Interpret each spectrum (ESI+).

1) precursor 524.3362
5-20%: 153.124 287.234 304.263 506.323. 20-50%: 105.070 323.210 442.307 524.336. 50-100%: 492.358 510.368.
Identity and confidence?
Small ions: 105.070 C8H9+. Eluted at 7.3 min.

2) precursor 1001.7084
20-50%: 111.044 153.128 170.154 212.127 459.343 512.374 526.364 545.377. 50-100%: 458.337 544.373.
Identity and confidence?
Small ions: 170.154 C10H20NO+, 111.044 C6H7O2+. Eluted at 7.4 min.

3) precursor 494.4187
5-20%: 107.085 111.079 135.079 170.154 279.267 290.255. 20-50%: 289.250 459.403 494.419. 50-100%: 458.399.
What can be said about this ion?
Candidate ion formulas, none certain: C30H56NO4+ (58% of fragment height). Assuming C30H56NO4+: assigned ions: 458.399 C30H52NO2+, 289.250 C20H33O+, 279.267 C19H35O+, 170.154 C10H20NO+, 107.085 C8H11+. Eluted at 7.5 min.

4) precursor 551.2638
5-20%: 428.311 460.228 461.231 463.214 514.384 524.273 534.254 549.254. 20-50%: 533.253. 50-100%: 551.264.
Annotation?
Precursor loses H2O to 533.253. Eluted at 7.6 min.

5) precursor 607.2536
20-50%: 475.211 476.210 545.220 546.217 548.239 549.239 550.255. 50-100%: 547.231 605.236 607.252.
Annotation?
Ion formula probably C35H35N4O6+. Eluted at 7.6 min.

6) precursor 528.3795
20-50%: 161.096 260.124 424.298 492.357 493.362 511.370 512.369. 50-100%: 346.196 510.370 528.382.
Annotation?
Precursor loses H2O to 510.370, 2 H2O to 492.357. Eluted at 7.8 min.

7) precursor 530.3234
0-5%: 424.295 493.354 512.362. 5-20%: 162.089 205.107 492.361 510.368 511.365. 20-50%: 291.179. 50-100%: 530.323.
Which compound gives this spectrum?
No annotation. Eluted at 7.9 min.

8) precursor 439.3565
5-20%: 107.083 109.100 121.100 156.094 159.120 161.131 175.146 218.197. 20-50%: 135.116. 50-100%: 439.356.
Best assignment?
Ion formula C30H47O2+; adduct and structure open. Eluted at 8.1 min.

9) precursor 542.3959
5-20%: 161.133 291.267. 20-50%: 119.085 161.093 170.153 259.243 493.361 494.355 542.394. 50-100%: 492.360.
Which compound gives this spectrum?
Small ions: 119.085 C9H11+. Eluted at 8.2 min.

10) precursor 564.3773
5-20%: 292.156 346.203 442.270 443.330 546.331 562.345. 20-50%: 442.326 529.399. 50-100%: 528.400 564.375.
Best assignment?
Precursor loses HCl to 528.400. Eluted at 8.2 min.

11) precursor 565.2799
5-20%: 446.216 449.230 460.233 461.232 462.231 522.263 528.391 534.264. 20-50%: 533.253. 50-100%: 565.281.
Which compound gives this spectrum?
Precursor loses CH4O to 533.253. Eluted at 8.3 min.

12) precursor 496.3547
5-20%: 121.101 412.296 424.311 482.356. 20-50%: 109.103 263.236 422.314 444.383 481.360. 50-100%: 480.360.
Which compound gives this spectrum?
Small ions: 121.101 C9H13+. Eluted at 8.4 min.

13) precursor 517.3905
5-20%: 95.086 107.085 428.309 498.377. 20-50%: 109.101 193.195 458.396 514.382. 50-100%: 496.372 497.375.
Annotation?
Small ions: 109.101 C8H13+, 107.085 C8H11+. Eluted at 8.7 min.

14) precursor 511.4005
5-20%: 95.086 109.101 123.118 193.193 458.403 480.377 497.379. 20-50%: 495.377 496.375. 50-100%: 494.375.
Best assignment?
Precursor loses NH3 to 494.375. Small ions: 109.101 C8H13+. Eluted at 9.3 min.

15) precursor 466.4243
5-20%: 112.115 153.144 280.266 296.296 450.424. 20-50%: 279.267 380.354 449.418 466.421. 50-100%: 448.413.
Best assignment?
Candidate ion formulas, none certain: C29H56NO3+ (30% of fragment height). If right, neutral C29H55NO3, [M+H]+. Assuming C29H56NO3+: fragments: 448.413 C29H54NO2+, 279.267 C19H35O+. Precursor loses H2O to 448.413. Eluted at 9.3 min.

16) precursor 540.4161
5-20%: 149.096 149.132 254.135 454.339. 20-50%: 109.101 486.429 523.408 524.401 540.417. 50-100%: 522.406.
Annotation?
Precursor loses H2O to 522.406. Small ions: 149.132 C11H17+, 149.096 C10H13O+, 109.101 C8H13+. Eluted at 9.4 min.

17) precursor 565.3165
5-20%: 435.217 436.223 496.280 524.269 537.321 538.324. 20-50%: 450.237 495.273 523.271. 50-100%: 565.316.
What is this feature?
Precursor loses CO to 537.321, C3H6 to 523.271. Eluted at 10.0 min.

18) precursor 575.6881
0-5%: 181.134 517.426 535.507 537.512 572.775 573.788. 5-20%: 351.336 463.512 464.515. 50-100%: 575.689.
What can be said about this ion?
Likely inorganic or metal-containing ion. Eluted at 11.1 min.

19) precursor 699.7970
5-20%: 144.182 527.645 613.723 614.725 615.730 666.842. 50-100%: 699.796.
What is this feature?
Likely inorganic or metal-containing ion. Eluted at 11.2 min.

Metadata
Sample origin: Alcyonacea (coral)
Instrument: maXis 4G
Preparation in this study: Extracts analysed on a maXis 4G Q-TOF mass spectrometer.
Study design: Extracts of coral samples and some cyanobacterial collections were profiled by LC-MS/MS for a GNPS molecular networking survey.
Material: coral extract
Method: maXis 4G, LC-MS/MS
Project: SIO coral
